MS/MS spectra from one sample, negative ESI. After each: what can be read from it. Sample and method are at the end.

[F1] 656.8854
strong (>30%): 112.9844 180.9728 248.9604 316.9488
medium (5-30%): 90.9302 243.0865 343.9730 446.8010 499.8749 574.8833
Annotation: Reads as inorganic or metal-containing ion. Eluted at 14.4 min. Energy setting: 25.

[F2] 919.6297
strong (>30%): 919.6297 [C49H92O13P- (precursor)]
medium (5-30%): 152.9952 [C3H6O5P-] 171.9389 223.0010 [C6H8O7P-] 241.0124 [C6H10O8P-] 283.2648 [C18H35O2-] 297.8072 337.3135 419.2574 [C21H40O6P-] 501.8653 581.3127 582.0839 854.6331
Annotation: The ion is C49H92O13P-. A better scan would help confirm this. Eluted at 11.2 min. Energy setting: 25.

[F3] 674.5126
strong (>30%): 253.2172 [C16H29O2-] 674.5121 [C37H73NO7P- (precursor)]
medium (5-30%): 172.1775 438.3005
Annotation: C37H73NO7P-; most likely C37H74NO7P as [M-H]-. No structure assigned. Eluted at 9.4 min. Energy setting: 25.

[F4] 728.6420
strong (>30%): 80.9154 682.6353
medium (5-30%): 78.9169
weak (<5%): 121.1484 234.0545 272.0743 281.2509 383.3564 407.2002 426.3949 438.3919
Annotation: Tentative composition C43H86NO7-. This spectrum alone may not be enough to confirm it. Some main peaks are unassigned, so the spectrum may be mixed. Eluted at 13.1 min. Energy setting: 25.

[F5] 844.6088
strong (>30%): 152.9951 [C3H6O5P-] 281.2480 [C18H33O2-] 339.3279 382.9018 475.3195 [C25H48O6P-] 683.7134 757.5753 [C43H82O8P-] 784.6321
Annotation: The ion is C46H87NO10P-. The spectrum may be mixed. Eluted at 12.2 min. Energy setting: 25.

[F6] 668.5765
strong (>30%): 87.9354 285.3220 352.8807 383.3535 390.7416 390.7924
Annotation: Reads as inorganic or metal-containing ion. Eluted at 12.6 min. Energy setting: 25.

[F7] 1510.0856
strong (>30%): 97.4812 281.2490 [C18H33O2-] 303.2325 [C20H31O2-]
medium (5-30%): 80.8743 97.4742 109.9721 200.4426 210.6313 229.7721 262.4827 282.2516 283.2636 [C18H35O2-] 284.2690 304.2366 350.7151 400.3558 414.9198 436.0193 480.3090 [C23H47NO7P-] 621.2028 675.4964 676.0018 742.5362 743.5394 766.5366 767.5401 1332.0566
Annotation: Tentative composition C84H155N2O16P2-. Eluted at 9.8 min. Energy setting: 25.

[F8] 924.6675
strong (>30%): 281.2489 [C18H33O2-] 856.6773
medium (5-30%): 95.0989 395.3905 [C26H51O2-]
Annotation: Tentative composition C50H96NNaO10P-. This ion alone may not settle the call. Eluted at 14.9 min. Energy setting: 25.

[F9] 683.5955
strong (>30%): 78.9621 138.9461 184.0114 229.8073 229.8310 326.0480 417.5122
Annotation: Reads as inorganic or metal-containing ion. Eluted at 12.3 min. Energy setting: 25.

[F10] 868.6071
strong (>30%): 281.2484 [C18H33O2-] 339.3270 [C22H43O2-] 800.6185 [C45H87NO8P-]
medium (5-30%): 253.2182 [C16H29O2-] 337.3111 [C22H41O2-] 536.3702 [C25H56NNaO7P-]
weak (<5%): 108.9186 209.1468 398.9529 767.0923
Annotation: Tentatively the lipid PE 40:1 (C45H88NO8P, [M-H+HCOONa]-). This ion alone may not settle the call. Eluted at 13.1 min. Energy setting: 25.

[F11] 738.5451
strong (>30%): 303.2330 [C20H31O2-]
medium (5-30%): 99.0816 [C6H11O-] 293.2494 [C19H33O2-] 298.9112 348.7981 452.3154 [C22H47NO6P-] 515.9792 738.5433 [C42H77NO7P- (precursor)]
Annotation: Tentative composition C42H77NO7P-. Eluted at 10.0 min. Energy setting: 25.

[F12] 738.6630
strong (>30%): 692.6559 [C44H86NO4-]
medium (5-30%): 167.7907 470.0382 533.1918 662.6467 [C43H84NO3-]
Annotation: Tentative composition C45H88NO6-. Eluted at 13.4 min. Energy setting: 25.

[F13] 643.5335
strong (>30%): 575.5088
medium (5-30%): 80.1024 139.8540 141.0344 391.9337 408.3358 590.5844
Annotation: Reads as inorganic or metal-containing ion. Eluted at 12.7 min. Energy setting: 25.

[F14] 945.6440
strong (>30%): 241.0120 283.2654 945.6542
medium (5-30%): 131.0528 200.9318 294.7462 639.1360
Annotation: Likely the lipid PI 42:2 (C51H95O13P, [M-H]-). Eluted at 11.3 min. Energy setting: 25.

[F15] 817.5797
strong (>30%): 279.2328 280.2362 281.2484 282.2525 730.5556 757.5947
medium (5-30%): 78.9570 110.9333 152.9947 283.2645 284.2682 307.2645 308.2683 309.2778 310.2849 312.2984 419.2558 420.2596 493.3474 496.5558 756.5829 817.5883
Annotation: The ion is C44H83NO10P-. The selected precursor is its M+1 isotope peak. The spectrum may be mixed. Eluted at 10.5 min. Energy setting: 25.

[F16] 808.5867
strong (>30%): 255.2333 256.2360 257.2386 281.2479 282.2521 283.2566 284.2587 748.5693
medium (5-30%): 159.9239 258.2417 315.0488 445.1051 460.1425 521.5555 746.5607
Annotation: Tentative composition C46H83NO8P-. This ion alone may not settle the call. Eluted at 9.5 min. Energy setting: 25.

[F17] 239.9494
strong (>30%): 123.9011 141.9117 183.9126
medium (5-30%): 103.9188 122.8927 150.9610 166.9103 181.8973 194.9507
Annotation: Reads as inorganic or metal-containing ion. Eluted at 12.7 min. Energy setting: 25.

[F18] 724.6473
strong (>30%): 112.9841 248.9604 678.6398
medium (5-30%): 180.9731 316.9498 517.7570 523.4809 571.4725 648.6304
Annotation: Tentative composition C44H86NO6-. Some main peaks are unassigned, so the spectrum may be mixed. Eluted at 13.0 min. Energy setting: 25.

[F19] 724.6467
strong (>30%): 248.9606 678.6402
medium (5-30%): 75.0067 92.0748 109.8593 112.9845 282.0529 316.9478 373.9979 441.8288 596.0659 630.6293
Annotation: The ion is C44H86NO6-. Some main peaks are unassigned, so the spectrum may be mixed. Eluted at 14.1 min. Energy setting: 25.

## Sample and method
MS platform: Thermo Q Exactive Orbitrap
Method: negative ion mode
Run type: pooled QC
Run details: sample source: Renal cancer cells (RCC4) Factor Value[Ion; material: Renal cancer cells (RCC4); chromatography: Reversed phase; ACQUITY UPLC CSH C18 (150 x 2.1mm,1.7um)
Study: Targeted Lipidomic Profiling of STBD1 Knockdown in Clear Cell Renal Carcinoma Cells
